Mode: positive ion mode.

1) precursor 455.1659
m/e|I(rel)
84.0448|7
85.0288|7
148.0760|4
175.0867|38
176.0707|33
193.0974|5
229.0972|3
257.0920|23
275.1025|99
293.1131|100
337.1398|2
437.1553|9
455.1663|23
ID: Ion C20H27N2O10+, likely [M+H]+ of C20H26N2O10; structure open. Estimated probability 0.77. Eluted at 5.2 min.
Peak assignments: 84.0448 = C4H6NO+ | 85.0288 = C4H5O2+ | 175.0867 = C10H11N2O+ | 176.0707 = C10H10NO2+ | 193.0974 = C10H13N2O2+ | 257.0920 = C14H13N2O3+ | 275.1025 = C14H15N2O4+ | 293.1131 = C14H17N2O5+ | 437.1553 = C20H25N2O9+ | 455.1663 = C20H27N2O10+ (precursor)

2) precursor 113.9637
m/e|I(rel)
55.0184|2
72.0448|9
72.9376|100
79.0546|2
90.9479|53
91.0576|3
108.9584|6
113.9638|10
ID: Probably not a sample metabolite as such: iron adduct ion, FeC2H4NO+. Estimated probability 0.97. Eluted at 5.5 min.

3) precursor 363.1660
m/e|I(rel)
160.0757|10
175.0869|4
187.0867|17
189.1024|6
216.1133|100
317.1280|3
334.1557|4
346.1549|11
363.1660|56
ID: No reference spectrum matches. Ranked ion formulas (unconfirmed): C17H23N4O5+ 0.43. Eluted at 5.4 min.

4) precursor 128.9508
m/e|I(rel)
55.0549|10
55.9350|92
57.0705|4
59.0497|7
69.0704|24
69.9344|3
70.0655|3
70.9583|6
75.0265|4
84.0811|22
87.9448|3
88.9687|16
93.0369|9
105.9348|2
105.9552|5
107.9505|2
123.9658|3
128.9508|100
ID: Probably not a sample metabolite as such: iron adduct ion, FeC2H3NO2+. Estimated probability 0.97. Eluted at 5.4 min.

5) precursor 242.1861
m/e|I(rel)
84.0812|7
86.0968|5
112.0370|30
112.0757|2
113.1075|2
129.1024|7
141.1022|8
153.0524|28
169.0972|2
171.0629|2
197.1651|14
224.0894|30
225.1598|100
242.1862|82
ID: Ion C12H24N3O2+, likely [M+H]+ of C12H23N3O2; structure open. Estimated probability 0.75. Eluted at 5.3 min.
Peak assignments: 84.0812 = C5H10N+ | 86.0968 = C5H12N+ | 129.1024 = C6H13N2O+ | 141.1022 = C7H13N2O+ | 197.1651 = C11H21N2O+ | 225.1598 = C12H21N2O2+ | 242.1862 = C12H24N3O2+ (precursor)
Ranked candidates for C12H23N3O2 [M+H]+: 3-(4-aminobutyl)-6-(2-methylpropyl)piperazine-2,5-dione, CC(C)CC1NC(=O)C(CCCCN)NC1=O (0.18) | 3-(4-aminobutyl)-6-[(2S)-butan-2-yl]piperazine-2,5-dione, CCC(C)C1NC(=O)C(CCCCN)NC1=O (in silico) (0.04) | something else (0.78)

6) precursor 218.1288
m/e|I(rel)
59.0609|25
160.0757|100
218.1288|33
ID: Ion C12H16N3O+, likely [M+H]+ of C12H15N3O; structure open. Estimated probability 0.78. Eluted at 5.2 min.
Peak assignments: 59.0609 = C2H7N2+ | 160.0757 = C10H10NO+ | 218.1288 = C12H16N3O+ (precursor)

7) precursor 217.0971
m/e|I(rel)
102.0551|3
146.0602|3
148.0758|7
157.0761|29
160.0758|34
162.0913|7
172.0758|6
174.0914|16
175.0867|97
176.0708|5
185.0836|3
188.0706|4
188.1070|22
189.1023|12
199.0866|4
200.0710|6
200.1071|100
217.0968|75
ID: Tentative composition C12H13N2O2+. Estimated probability 0.86. Eluted at 5.5 min.
Peak assignments: 148.0758 = C9H10NO+ | 157.0761 = C10H9N2+ | 160.0758 = C10H10NO+ | 162.0913 = C10H12NO+ | 172.0758 = C11H10NO+ | 174.0914 = C11H12NO+ | 175.0867 = C10H11N2O+ | 176.0708 = C10H10NO2+ | 188.0706 = C11H10NO2+ | 189.1023 = C11H13N2O+ | 200.0710 = C12H10NO2+ | 217.0968 = C12H13N2O2+ (precursor)

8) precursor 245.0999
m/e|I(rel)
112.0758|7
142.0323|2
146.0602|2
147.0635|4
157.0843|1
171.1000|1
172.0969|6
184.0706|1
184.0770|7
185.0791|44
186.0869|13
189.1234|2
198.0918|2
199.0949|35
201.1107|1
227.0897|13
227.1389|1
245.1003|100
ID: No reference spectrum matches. Formula: undetermined. Losses from the precursor: H2O to 227.0897, CH2O2 to 199.0949, C2H4O2 to 185.0791. Fragments with one fitting formula: 172.0969 C8H14NO3+, 112.0758 C6H10NO+. Eluted at 5.3 min.

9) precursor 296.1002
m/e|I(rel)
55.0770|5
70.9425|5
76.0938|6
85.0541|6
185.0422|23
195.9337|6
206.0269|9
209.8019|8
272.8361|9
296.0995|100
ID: The ion is C14H15N3NaO3+. This ion alone may not settle the call. Eluted at 5.2 min.

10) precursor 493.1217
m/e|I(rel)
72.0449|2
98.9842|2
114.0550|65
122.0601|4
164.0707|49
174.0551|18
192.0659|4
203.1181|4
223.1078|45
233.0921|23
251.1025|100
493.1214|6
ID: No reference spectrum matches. Ranked ion formulas (unconfirmed): C23H22N2NaO9+ 0.27. Fragments with one fitting formula: 114.0550 C5H8NO2+. Eluted at 5.6 min.

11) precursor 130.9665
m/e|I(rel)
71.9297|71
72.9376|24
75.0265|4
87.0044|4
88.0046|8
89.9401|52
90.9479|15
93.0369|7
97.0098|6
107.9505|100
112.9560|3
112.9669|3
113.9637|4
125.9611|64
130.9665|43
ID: Likely inorganic or metal-containing ion. Estimated probability 0.80. Eluted at 5.4 min.

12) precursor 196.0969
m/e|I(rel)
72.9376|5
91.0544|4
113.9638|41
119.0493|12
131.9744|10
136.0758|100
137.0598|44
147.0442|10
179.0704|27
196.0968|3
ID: [M+H]+ of C10H13NO3; best candidate, uncertain: Tyrosine methyl ester, COC(=O)C(N)Cc1ccc(O)cc1. Likely class: Carboxylic acids and derivatives. Estimated probability 0.56. Eluted at 5.4 min.
Peak assignments: 91.0544 = C7H7+ | 119.0493 = C8H7O+ | 136.0758 = C8H10NO+ | 137.0598 = C8H9O2+ | 147.0442 = C9H7O2+ | 179.0704 = C10H11O3+ | 196.0968 = C10H14NO3+ (precursor)
Ranked candidates for C10H13NO3 [M+H]+: Tyrosine methyl ester, COC(=O)C(N)Cc1ccc(O)cc1 (0.56) | methyl 2-amino-3-(2-hydroxyphenyl)propanoate, COC(=O)C(N)Cc1ccccc1O (0.03) | something else (0.41)

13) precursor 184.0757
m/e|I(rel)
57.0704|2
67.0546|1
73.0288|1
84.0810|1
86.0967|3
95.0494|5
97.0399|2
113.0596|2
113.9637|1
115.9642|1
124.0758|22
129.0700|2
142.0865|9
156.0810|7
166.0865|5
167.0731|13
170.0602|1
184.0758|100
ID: Ion C12H10NO+, likely [M+H]+ of C12H9NO; structure open. Eluted at 5.3 min.

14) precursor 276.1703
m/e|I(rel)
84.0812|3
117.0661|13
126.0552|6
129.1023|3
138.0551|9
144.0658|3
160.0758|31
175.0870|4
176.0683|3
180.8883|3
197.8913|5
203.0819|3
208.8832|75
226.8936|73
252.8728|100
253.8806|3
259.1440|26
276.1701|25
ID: Tentative composition C15H22N3O2+. This spectrum alone may not be enough to confirm it. Much of the strong signal is not assigned to this ion. Eluted at 5.4 min.

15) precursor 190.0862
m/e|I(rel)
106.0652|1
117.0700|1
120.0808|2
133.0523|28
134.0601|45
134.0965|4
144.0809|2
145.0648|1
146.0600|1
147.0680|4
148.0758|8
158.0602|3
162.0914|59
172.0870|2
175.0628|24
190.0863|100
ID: Tentative composition C11H12NO2+. This spectrum alone may not be enough to confirm it. Estimated probability 0.82. Eluted at 5.5 min.
Peak assignments: 133.0523 = C8H7NO+• | 134.0601 = C8H8NO+ | 134.0965 = C9H12N+ | 148.0758 = C9H10NO+ | 158.0602 = C10H8NO+ | 162.0914 = C10H12NO+ | 175.0628 = C10H9NO2+• | 190.0863 = C11H12NO2+ (precursor)

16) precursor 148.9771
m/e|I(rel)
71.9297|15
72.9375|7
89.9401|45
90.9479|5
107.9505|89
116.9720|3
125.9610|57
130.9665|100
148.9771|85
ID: Likely inorganic or metal-containing ion. Estimated probability 0.80. Eluted at 5.2 min.

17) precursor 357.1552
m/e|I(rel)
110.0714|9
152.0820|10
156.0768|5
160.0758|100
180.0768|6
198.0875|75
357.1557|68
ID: Ion C18H21N4O4+, likely [M+H]+ of C18H20N4O4; structure open. Estimated probability 0.86. Eluted at 5.6 min.
Peak assignments: 110.0714 = C5H8N3+ | 152.0820 = C7H10N3O+ | 156.0768 = C6H10N3O2+ | 160.0758 = C10H10NO+ | 180.0768 = C8H10N3O2+ | 198.0875 = C8H12N3O3+ | 357.1557 = C18H21N4O4+ (precursor)

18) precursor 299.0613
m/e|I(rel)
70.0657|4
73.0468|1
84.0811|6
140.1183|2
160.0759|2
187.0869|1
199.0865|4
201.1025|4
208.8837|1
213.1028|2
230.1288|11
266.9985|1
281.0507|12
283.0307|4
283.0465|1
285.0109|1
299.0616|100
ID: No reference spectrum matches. Formula: undetermined. Losses from the precursor: H2O to 281.0507. Fragments with one fitting formula: 84.0811 C5H10N+, 70.0657 C4H8N+. Often a marker: 84.0811 (lysine or pipecolate immonium), 70.0657 (proline immonium); isomers are possible. Eluted at 5.4 min.

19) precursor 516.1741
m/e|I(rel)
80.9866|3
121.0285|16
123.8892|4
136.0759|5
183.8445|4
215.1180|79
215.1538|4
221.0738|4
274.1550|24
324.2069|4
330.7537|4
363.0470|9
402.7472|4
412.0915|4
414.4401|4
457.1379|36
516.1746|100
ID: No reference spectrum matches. Ranked ion formulas (unconfirmed): C26H27N3NaO7+ 0.09. Fragments with one fitting formula: 136.0759 C8H10NO+. Eluted at 5.1 min.

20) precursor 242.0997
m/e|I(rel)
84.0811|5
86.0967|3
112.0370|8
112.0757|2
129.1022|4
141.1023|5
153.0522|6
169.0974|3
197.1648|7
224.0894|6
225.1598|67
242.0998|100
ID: The ion is C9H17NNaO5+. Eluted at 5.3 min.

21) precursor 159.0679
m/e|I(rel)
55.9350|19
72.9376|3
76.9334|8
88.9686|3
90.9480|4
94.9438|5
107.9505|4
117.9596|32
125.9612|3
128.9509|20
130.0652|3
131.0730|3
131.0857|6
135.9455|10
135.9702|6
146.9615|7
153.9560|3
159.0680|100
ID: Likely inorganic or metal-containing ion. Estimated probability 0.80. Eluted at 5.6 min.

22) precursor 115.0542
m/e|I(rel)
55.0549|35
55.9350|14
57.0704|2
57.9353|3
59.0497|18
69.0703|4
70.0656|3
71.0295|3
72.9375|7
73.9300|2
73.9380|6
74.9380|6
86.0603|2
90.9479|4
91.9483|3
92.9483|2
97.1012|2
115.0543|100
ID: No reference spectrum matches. Formula: undetermined. Eluted at 5.5 min.

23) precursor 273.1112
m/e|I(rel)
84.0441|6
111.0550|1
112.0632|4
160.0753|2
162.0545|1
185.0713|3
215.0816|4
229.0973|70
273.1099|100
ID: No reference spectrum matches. Ranked ion formulas (unconfirmed): C11H18ClN4O2+ 0.14. Fragments with one fitting formula: 84.0441 C4H6NO+. Eluted at 5.2 min.

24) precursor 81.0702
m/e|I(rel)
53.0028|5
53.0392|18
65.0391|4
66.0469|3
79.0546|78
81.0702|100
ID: The ion is C6H9+. Eluted at 5.1 min.

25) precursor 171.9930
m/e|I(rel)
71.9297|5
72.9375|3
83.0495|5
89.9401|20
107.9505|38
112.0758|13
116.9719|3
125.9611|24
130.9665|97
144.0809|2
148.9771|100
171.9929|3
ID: Likely inorganic or metal-containing ion. Estimated probability 0.80. Eluted at 5.3 min.

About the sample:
Organism: Caenorhabditis elegans
MS platform: Q Exactive HF
Sample: genotype: wild type; method: positive mode, MS2 top10; material: worm body (endo-metabolome); strain: N2 (wild type)
Data set: Serotonin biosynthesis and metabolism in C. elegans
Tags: metabolomics, C. elegans, serotonin, tryptophan hydroxylase, phenylalanine hydroxylase, biosynthesis
